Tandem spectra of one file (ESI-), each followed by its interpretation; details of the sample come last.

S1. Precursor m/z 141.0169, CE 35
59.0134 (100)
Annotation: Probably not a sample metabolite as such: salt cluster ion, C4H6O4Na-. RT 14.5 min.

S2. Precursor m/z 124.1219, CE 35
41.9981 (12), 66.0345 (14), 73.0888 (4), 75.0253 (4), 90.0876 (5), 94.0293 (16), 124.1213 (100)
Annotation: No confident match or formula. RT 14.6 min.

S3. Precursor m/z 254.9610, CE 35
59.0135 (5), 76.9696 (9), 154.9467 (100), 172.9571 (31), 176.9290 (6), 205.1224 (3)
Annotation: Reads as inorganic or metal-containing ion. The spectrum may be mixed. RT 14.5 min.

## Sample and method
Organism or sample type: Homo sapiens
Acquired on: Thermo Orbitrap Fusion Lumos Tribrid
Method: HILIC negative
Time: day 28 after CAR T infusion
Material: bone marrow serum
Treatment: CD19 CAR T cell therapy
Clinical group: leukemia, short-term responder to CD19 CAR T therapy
Sample: sample source: Bone marrow serum
Title: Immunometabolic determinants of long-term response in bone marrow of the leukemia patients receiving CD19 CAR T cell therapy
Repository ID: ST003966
